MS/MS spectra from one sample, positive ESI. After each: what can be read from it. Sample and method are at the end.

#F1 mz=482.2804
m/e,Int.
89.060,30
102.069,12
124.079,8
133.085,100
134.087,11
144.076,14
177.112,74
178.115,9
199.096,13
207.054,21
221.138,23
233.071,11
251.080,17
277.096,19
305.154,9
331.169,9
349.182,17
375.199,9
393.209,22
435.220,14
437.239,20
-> Small ions: 144.076 C5H10N3O2+, 89.060 C4H9O2+. Retention 3.1 min.

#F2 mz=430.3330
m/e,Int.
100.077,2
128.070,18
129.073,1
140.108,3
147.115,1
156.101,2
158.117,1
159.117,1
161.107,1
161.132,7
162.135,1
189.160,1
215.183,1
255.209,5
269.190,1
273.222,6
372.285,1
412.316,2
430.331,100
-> Likely formula C27H43NO3 ([M+H]+, ion C27H44NO3+). This scan alone may not settle the call. (p = 0.86). Retention 3.0 min.
Peak formulas, by exact mass: 128.070 C6H10NO2+; 156.101 C8H14NO2+; 158.117 C8H16NO2+; 159.117 C12H15+; 161.132 C12H17+; 269.190 C19H25O+; 273.222 C19H29O+; 430.331 precursor

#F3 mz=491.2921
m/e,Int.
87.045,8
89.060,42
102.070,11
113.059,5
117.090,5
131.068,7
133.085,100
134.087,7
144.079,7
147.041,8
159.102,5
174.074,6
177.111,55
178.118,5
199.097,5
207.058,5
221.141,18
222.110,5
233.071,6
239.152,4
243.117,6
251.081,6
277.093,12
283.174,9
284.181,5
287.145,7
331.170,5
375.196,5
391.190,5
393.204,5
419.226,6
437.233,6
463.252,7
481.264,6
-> Small ions: 89.060 C4H9O2+, 87.045 C4H7O2+. Retention 3.1 min.

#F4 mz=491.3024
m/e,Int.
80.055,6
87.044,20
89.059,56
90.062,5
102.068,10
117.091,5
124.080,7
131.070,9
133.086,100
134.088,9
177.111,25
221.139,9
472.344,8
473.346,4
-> Formula candidates: C28H43O7+, score 0.60. If right, neutral C28H42O7, [M+H]+. Under C28H43O7+: peaks explained: 131.070 C6H11O3+, 117.091 C6H13O2+, 87.044 C4H7O2+. Retention 3.1 min.

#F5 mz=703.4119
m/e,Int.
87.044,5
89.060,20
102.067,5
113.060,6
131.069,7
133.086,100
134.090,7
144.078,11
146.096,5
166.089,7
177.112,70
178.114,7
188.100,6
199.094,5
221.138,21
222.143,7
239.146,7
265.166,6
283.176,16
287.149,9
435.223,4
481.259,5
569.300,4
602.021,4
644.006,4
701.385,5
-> Small ions: 133.086 C6H13O3+, 113.060 C6H9O2+, 89.060 C4H9O2+. Retention 3.1 min.

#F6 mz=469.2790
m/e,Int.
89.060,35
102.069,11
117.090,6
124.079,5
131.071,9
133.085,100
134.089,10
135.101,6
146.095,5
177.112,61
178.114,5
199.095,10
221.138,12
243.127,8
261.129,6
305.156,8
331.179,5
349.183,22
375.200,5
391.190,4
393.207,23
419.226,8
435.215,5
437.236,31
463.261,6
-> Small ions: 135.101 C6H15O3+, 89.060 C4H9O2+. Retention 3.1 min.

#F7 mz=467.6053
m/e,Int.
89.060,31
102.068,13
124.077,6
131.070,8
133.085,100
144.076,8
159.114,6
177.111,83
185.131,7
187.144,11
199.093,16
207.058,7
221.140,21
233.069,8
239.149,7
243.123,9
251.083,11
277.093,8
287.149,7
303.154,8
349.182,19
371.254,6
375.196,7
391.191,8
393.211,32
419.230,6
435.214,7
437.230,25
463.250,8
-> Small ions: 144.076 C5H10N3O2+, 89.060 C4H9O2+. Retention 3.0 min.

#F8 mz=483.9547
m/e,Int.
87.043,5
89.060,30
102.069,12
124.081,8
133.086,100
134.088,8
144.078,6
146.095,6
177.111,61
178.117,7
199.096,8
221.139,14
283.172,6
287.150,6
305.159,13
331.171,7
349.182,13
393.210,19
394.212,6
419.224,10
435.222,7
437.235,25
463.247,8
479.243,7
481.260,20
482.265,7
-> Small ions: 89.060 C4H9O2+, 87.043 C4H7O2+. Retention 3.1 min.

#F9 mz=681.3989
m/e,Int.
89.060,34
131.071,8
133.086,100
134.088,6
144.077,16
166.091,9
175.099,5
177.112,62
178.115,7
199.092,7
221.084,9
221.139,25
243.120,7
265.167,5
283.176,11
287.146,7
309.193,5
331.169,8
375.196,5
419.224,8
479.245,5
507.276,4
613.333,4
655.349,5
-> Small ions: 131.071 C6H11O3+, 89.060 C4H9O2+. Retention 3.0 min.

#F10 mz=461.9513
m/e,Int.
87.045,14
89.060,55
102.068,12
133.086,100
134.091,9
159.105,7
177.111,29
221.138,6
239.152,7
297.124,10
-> Small ions: 89.060 C4H9O2+, 87.045 C4H7O2+. Retention 3.1 min.

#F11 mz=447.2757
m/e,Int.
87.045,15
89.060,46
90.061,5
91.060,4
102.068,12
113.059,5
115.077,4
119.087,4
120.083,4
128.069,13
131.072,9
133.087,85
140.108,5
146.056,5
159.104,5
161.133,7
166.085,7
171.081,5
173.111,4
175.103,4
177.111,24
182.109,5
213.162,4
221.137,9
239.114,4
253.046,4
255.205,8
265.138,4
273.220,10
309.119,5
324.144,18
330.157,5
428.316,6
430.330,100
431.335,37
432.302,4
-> Small ions: 133.087 C6H13O3+, 89.060 C4H9O2+. Retention 3.0 min.

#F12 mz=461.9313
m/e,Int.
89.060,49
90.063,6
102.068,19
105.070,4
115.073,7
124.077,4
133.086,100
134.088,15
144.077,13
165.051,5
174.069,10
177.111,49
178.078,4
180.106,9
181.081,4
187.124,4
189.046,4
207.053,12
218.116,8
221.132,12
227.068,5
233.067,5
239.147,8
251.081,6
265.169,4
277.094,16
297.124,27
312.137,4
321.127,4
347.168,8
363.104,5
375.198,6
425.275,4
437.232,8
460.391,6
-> Small ions: 133.086 C6H13O3+, 89.060 C4H9O2+. Retention 3.0 min.

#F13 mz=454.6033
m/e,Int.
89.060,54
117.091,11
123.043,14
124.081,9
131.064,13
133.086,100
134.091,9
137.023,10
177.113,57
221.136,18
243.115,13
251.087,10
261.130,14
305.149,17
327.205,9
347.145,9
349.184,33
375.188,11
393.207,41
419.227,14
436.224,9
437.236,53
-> Small ions: 117.091 C6H13O2+, 89.060 C4H9O2+. Retention 3.0 min.

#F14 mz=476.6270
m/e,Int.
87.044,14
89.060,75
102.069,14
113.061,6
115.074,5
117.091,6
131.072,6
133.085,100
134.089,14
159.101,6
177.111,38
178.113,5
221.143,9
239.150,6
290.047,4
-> Small ions: 89.060 C4H9O2+, 87.044 C4H7O2+. Retention 3.1 min.

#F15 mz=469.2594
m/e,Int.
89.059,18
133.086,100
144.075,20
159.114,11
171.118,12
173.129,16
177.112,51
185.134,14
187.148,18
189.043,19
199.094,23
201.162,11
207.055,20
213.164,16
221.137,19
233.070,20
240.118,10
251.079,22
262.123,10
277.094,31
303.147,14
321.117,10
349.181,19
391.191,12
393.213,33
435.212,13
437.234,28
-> Small ions: 171.118 C13H15+, 89.059 C4H9O2+. Retention 3.0 min.

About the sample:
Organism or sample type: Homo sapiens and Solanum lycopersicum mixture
Instrument: maXis
Material: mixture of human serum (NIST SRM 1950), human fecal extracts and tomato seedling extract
Extract: 70/30 methanol/water, SPE Oasis HLB
Serum percent: 25
Title: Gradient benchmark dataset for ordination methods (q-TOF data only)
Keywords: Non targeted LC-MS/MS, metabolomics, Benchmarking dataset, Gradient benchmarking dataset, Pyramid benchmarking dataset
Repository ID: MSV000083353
